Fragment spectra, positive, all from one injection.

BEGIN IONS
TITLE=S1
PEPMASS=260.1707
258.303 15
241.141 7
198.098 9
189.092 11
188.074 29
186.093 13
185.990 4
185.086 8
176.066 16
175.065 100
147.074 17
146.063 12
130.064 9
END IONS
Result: Reads as calcium adduct ion (CaC15H26N+). This scan alone may not settle the call. Retention 291 s.

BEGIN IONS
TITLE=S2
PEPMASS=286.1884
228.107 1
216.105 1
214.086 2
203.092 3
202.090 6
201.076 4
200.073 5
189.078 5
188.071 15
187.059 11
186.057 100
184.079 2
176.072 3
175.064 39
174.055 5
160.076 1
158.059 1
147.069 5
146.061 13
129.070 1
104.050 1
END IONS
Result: Reads as calcium adduct ion (CaC15H29NNa+). Retention 293 s.

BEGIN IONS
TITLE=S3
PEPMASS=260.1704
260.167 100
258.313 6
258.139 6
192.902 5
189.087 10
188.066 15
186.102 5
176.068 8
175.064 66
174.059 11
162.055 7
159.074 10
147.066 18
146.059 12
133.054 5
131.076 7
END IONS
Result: Reads as calcium adduct ion (CaC15H26N+). This scan alone may not settle the call. Retention 293 s.

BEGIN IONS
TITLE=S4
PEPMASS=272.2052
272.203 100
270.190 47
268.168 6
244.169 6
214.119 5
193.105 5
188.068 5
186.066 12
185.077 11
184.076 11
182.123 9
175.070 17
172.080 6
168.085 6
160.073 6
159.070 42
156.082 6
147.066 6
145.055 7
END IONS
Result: Ion C18H26NO+, likely [M+H]+ of C18H25NO; structure open. Much of the strong signal is not assigned to this ion. Retention 293 s.

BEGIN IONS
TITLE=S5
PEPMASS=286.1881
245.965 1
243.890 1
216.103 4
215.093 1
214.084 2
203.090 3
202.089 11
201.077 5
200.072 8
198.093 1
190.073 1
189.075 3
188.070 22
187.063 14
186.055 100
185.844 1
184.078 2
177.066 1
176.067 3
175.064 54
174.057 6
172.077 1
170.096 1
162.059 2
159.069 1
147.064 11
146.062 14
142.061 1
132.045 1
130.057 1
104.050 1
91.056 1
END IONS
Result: Reads as calcium adduct ion (CaC17H28N+). Retention 295 s.

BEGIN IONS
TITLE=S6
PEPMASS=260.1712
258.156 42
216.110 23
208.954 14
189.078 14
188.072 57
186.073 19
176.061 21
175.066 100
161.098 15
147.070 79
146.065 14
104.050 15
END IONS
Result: Reads as calcium adduct ion (CaC15H26N+). This scan alone may not settle the call. Retention 299 s.

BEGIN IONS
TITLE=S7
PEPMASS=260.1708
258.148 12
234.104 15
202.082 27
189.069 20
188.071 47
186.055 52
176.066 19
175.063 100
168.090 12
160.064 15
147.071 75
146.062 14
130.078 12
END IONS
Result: Reads as calcium adduct ion (CaC15H26N+). This scan alone may not settle the call. Retention 301 s.

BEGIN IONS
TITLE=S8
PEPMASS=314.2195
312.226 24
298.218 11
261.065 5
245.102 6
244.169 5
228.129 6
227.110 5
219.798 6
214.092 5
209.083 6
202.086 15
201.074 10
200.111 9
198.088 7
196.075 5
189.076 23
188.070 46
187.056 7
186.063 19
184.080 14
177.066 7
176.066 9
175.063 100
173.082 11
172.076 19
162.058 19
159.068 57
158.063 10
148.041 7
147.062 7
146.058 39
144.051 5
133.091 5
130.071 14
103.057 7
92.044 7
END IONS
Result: Reads as magnesium adduct ion (MgC16H31N2ONa+). Retention 303 s.

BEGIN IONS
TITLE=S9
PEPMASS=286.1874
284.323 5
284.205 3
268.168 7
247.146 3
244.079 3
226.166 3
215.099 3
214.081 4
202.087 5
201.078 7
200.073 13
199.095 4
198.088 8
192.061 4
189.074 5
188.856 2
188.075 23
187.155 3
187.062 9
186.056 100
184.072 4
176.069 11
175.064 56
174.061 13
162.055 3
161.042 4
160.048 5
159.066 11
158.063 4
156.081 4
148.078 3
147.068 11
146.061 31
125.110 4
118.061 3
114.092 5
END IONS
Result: Reads as calcium adduct ion (CaC17H28N+). Retention 303 s.

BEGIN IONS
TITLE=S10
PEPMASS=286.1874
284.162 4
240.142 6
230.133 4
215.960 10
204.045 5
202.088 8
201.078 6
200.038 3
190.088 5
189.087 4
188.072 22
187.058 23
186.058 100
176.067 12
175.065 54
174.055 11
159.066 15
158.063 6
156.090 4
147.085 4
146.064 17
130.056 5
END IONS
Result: Reads as calcium adduct ion (CaC15H29NNa+). Retention 305 s.

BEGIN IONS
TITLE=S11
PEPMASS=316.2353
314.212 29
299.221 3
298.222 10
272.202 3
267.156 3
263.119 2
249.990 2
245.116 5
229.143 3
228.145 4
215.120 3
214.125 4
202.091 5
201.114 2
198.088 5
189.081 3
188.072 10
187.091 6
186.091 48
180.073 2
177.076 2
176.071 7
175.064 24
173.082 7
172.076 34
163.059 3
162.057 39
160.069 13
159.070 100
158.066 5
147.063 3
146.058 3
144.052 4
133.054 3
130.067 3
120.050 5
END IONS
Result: Reads as magnesium adduct ion (MgC16H33N2ONa+). Retention 307 s.

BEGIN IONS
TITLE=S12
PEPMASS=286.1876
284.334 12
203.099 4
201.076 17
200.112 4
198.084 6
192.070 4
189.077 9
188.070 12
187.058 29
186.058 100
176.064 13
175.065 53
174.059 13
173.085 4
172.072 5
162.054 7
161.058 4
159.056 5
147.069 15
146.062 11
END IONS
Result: Reads as calcium adduct ion (CaC17H28N+). This scan alone may not settle the call. Retention 308 s.

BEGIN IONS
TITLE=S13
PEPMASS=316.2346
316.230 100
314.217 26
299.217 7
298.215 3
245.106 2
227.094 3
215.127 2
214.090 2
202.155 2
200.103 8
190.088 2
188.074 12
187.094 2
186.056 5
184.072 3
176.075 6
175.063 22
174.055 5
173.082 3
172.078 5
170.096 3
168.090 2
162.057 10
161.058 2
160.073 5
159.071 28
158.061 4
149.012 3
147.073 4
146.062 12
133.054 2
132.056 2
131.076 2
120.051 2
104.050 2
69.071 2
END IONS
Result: Reads as magnesium adduct ion (MgC16H33N2ONa+). Retention 309 s.

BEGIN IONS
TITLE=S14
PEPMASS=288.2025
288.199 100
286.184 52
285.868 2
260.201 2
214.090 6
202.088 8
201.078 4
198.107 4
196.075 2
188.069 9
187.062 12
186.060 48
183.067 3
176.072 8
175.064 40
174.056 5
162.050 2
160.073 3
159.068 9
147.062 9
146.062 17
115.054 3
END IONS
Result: Reads as calcium adduct ion (CaC17H30N+). Retention 310 s.

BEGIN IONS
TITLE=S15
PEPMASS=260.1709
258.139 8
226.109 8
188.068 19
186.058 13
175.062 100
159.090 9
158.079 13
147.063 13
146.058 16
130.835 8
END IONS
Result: Reads as calcium adduct ion (CaC15H26N+). This scan alone may not settle the call. Retention 312 s.

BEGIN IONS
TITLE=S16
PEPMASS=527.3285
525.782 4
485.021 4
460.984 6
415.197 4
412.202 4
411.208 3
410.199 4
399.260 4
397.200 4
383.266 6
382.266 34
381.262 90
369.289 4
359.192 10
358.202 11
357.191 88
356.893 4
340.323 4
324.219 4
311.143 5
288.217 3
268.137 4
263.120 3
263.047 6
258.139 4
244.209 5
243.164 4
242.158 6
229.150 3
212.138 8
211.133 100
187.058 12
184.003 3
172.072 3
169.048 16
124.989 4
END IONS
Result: Likely Rha-C10-C10, CCCCCCCC(CC(=O)O)OC(=O)CC(CCCCCCC)OC1OC(C)C(O)C(O)C1O or a close isomer (C26H48O9, [M+Na]+). Class: Fatty Acyls. Retention 313 s.
Peaks:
- 399.260: C18H39O9+
- 381.262: C20H38NaO5+
- 311.143: C14H24NaO6+
Structure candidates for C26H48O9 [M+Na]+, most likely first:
- Rha-C10-C10, CCCCCCCC(CC(=O)O)OC(=O)CC(CCCCCCC)OC1OC(C)C(O)C(O)C1O, p=78%
- other, p=22%

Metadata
Source: Pseudomonas aeruginosa
Acquired on: microTOF LC
Extract: ethyl acetate/methanol
Genotype: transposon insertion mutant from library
Strain: PA14
Title: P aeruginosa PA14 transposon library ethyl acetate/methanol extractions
